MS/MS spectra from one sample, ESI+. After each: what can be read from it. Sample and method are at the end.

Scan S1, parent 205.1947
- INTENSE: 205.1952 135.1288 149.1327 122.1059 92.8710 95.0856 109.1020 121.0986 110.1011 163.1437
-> The ion is C15H25+. Eluted at 6.7 min.

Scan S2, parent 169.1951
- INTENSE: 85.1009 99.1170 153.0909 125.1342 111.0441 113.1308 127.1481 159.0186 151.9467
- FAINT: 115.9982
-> The ion is C12H25+. Eluted at 6.7 min.

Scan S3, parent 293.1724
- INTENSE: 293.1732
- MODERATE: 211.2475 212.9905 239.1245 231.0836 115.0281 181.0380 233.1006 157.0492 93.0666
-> Ion formula probably C15H26NaO4+. Another ion of the same compound would help confirm this. Eluted at 6.8 min.

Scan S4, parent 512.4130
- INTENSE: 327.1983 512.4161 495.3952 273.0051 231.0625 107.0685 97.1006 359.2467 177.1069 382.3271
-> Ion formula probably C26H58NO8+. A better scan would help confirm this. Much of the strong signal is not assigned to this ion. Eluted at 6.8 min.

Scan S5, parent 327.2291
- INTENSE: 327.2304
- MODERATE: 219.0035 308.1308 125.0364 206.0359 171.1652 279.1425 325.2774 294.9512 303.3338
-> Ion formula probably C20H32NaO2+. Another ion of the same compound would help confirm this. Eluted at 6.8 min.

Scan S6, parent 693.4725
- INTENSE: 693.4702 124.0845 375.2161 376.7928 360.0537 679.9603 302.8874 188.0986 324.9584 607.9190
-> Ion formula probably C34H70NaO12+. Another ion of the same compound would help confirm this. Much of the strong signal is not assigned to this ion. Eluted at 6.8 min.

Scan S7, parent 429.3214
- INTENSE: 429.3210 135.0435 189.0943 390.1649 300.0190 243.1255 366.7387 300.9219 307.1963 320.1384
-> Ion formula probably C22H46NaO6+. Another ion of the same compound would help confirm this. Much of the strong signal is not assigned to this ion. Eluted at 6.8 min.

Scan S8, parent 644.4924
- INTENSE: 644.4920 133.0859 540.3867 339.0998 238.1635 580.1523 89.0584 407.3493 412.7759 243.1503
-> Ion formula probably C32H70NO11+. A better scan would help confirm this. Much of the strong signal is not assigned to this ion. Eluted at 6.8 min.

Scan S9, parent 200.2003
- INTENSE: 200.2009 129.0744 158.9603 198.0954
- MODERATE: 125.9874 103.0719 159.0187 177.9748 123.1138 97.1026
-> Ion formula probably C12H26NO+. A better scan would help confirm this. Much of the strong signal is not assigned to this ion. Eluted at 6.9 min.

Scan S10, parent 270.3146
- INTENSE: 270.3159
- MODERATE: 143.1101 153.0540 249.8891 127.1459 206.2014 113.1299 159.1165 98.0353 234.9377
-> The ion is C18H40N+. A better scan would help confirm this. Eluted at 6.9 min.

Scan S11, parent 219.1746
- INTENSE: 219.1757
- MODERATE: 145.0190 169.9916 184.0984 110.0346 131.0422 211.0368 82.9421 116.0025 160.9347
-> Ion formula probably C15H23O+. A better scan would help confirm this. Eluted at 6.9 min.

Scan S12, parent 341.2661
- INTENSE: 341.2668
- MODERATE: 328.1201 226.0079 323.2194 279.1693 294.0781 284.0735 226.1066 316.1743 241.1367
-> Ion formula probably C18H38NaO4+. Another ion of the same compound would help confirm this. Eluted at 6.9 min.

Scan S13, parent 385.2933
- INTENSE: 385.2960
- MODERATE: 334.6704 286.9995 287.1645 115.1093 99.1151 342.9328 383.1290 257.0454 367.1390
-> Ion formula probably C22H41O5+. A better scan would help confirm this. Eluted at 6.9 min.

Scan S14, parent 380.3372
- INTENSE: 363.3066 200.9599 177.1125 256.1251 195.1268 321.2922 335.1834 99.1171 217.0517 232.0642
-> Ion formula probably C20H46NO5+. Much of the strong signal is not assigned to this ion. Eluted at 6.9 min.

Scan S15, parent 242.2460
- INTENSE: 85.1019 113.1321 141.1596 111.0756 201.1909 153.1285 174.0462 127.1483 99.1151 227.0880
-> Ion formula probably C15H32NO+. A better scan would help confirm this. Much of the strong signal is not assigned to this ion. Eluted at 7.0 min.

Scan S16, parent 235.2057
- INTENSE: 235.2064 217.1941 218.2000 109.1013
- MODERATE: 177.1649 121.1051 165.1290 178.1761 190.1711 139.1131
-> Ion formula probably C16H27O+. Eluted at 7.0 min.

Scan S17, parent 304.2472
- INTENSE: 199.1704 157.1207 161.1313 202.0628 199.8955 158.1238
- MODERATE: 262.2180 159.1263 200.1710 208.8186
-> Tentative formulas, best first: C16H34NO4+ (38% of fragment height). Eluted at 7.2 min.

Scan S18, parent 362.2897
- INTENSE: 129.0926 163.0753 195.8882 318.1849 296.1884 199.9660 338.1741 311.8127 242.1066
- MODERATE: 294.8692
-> The ion is C19H40NO5+. A better scan would help confirm this. Much of the strong signal is not assigned to this ion. Eluted at 7.2 min.

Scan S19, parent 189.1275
- INTENSE: 189.1281 [C13H17O+ precursor]
- MODERATE: 161.1316 [C12H17+ (CO lost)] 156.0908 171.1177 [C13H15+ (H2O lost)] 143.0833 160.1242 162.1363
- FAINT: 119.0824 133.1002 [C10H13+ (C3H4O lost)] 147.1168 [C11H15+ (C2H2O lost)]
-> The ion is C13H17O+. A better scan would help confirm this. Eluted at 7.2 min.

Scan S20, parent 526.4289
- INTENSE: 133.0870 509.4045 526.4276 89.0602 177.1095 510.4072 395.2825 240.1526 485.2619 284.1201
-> Ion formula probably C27H60NO8+. A better scan would help confirm this. Eluted at 7.3 min.

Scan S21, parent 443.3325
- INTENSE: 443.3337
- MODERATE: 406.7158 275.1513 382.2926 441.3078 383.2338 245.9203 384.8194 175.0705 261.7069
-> Ion formula probably C23H48NaO6+. Another ion of the same compound would help confirm this. Eluted at 7.3 min.

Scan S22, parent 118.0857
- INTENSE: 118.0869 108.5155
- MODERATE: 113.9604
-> Ion formula probably C5H12NO2+. A better scan would help confirm this. Eluted at 7.3 min.

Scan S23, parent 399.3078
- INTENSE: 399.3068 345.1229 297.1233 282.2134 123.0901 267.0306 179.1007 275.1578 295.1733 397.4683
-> The ion is C21H44NaO5+. Another ion of the same compound would help confirm this. Much of the strong signal is not assigned to this ion. Eluted at 7.3 min.

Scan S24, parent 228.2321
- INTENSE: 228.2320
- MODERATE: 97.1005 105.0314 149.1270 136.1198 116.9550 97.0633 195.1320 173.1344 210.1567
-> Ion formula probably C14H30NO+. Eluted at 7.6 min.

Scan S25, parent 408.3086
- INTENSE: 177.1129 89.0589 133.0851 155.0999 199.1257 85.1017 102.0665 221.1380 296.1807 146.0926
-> Low-mass fragments fit 89.0589 C4H9O2+, 85.1017 C6H13+. Eluted at 8.1 min.

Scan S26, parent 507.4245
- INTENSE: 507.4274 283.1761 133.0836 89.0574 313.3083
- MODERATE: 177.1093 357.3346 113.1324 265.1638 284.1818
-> Ion formula probably C28H59O7+. Eluted at 8.3 min.

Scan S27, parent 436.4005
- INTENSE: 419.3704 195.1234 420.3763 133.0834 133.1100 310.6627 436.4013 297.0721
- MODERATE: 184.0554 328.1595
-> Ion formula probably C24H54NO5+. Much of the strong signal is not assigned to this ion. Eluted at 8.4 min.

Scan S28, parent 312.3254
- INTENSE: 85.1006 [C6H13+] 99.1154 [C7H15+] 127.1470 [C9H19+] 113.1323 [C8H17+] 155.1796 [C11H23+] 169.1972 141.1657
- MODERATE: 253.2863 99.1374 184.2169
-> Ion formula probably C20H42NO+. A better scan would help confirm this. Eluted at 8.9 min.

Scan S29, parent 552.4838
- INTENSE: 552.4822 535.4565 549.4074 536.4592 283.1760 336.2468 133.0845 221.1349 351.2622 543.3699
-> Ion formula probably C30H66NO7+. Much of the strong signal is not assigned to this ion. Eluted at 8.9 min.

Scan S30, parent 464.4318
- INTENSE: 447.4052 [C26H55O5+ (NH3 lost)] 448.4065
- MODERATE: 195.1237 [C8H19O5+] 89.0591 133.0861 151.0961 [C6H15O4+] 464.4329 [C26H58NO5+ precursor]
- FAINT: 177.1133 141.1631 107.0724
-> [M+NH4]+ of C26H54O5; a weak lead is 2-[2-[2-(2-octadecoxyethoxy)ethoxy]ethoxy]ethanol, CCCCCCCCCCCCCCCCCCOCCOCCOCCOCCO or something close to it. Class: Organooxygen compounds. Eluted at 8.9 min.
Ranked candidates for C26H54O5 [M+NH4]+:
  2-[2-[2-(2-octadecoxyethoxy)ethoxy]ethoxy]ethanol, CCCCCCCCCCCCCCCCCCOCCOCCOCCOCCO 0.54
  not listed 0.46

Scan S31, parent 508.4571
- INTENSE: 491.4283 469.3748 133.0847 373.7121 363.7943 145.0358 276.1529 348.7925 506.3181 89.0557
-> The ion is C28H62NO6+. A better scan would help confirm this. Much of the strong signal is not assigned to this ion. Eluted at 9.0 min.

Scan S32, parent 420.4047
- INTENSE: 403.3766 [C24H51O4+ (NH3 lost)] 151.0946 404.3793 89.0588 133.0845
- MODERATE: 107.0708 [C4H11O3+] 403.4519 147.1188 152.1046 343.9120
-> Ion formula probably C24H54NO4+. A better scan would help confirm this. Eluted at 9.0 min.
Ranked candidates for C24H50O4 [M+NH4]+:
  2-[2-(2-octadecoxyethoxy)ethoxy]ethanol, CCCCCCCCCCCCCCCCCCOCCOCCOCCO 0.24
  not listed 0.76

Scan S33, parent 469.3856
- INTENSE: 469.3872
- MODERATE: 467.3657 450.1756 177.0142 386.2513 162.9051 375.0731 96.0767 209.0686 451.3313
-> The ion is C26H54NaO5+. Another ion of the same compound would help confirm this. Eluted at 9.0 min.

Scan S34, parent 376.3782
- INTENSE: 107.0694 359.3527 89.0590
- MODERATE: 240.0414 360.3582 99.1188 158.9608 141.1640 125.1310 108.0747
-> Mass differences fit NH3 to 359.3527. Low-mass fragments fit 141.1640 C10H21+, 125.1310 C9H17+, 107.0694 C4H11O3+, 89.0590 C4H9O2+. Eluted at 9.0 min.

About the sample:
Source given for the study: Homo sapiens
MS platform: maXis
Sample: method: UPLC-Q-TOF maXis positive mode; material: personal beauty product
Title: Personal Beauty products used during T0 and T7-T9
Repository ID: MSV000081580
